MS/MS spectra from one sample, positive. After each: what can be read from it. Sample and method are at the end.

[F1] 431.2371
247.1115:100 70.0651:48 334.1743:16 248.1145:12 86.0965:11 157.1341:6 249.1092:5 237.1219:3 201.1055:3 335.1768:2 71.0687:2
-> Tentatively CSCCC(NC(=O)C1CCCN1C(=O)C(CC(C)C)NC(=O)C(C)N)C(=O)O or a related isomer (C19H34N4O5S, [M+H]+). Observed at 13.6 min.
Chance of each structure for C19H34N4O5S [M+H]+: CCC(C)C(NC(=O)C(C)N)C(=O)N1CCCC1C(=O)NC(CCSC)C(=O)O 0.26 | CSCCC(NC(=O)C1CCCN1C(=O)C(CC(C)C)NC(=O)C(C)N)C(=O)O 0.16 | none of these 0.58
Assigned peaks: 247.1115 C10H19N2O3S+ | 157.1341 C8H17N2O+ | 86.0965 C5H12N+ | 70.0651 C4H8N+

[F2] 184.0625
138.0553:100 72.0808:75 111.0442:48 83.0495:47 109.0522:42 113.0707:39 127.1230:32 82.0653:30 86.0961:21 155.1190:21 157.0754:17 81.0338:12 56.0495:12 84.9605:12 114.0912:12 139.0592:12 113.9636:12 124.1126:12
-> C8H10NO4+; most likely C8H9NO4 as [M+H]+. No structure assigned. Observed at 13.7 min.
Assigned peaks: 138.0553 C7H8NO2+ | 111.0442 C6H7O2+ | 109.0522 C6H7NO+• | 83.0495 C5H7O+ | 82.0653 C5H8N+ | 81.0338 C5H5O+ | 56.0495 C3H6N+

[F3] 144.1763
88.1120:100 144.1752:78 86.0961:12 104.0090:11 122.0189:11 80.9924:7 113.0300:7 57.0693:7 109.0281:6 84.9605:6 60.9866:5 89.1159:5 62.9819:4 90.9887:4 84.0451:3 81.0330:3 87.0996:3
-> Best ion formula, uncertain: C9H22N+. Class: Organonitrogen compounds. Observed at 13.7 min.
Assigned peaks: 144.1752 precursor | 88.1120 C5H14N+ | 86.0961 C5H12N+ | 57.0693 C4H9+

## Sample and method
Acquired on: maXis
Preparation in this study: Cultures grown in DMBgly, KsB, MM9 or R4 media; extracts analysed by LC-MS/MS on a maXis qTOF.
This injection: run type: medium control; medium: MM9
Study: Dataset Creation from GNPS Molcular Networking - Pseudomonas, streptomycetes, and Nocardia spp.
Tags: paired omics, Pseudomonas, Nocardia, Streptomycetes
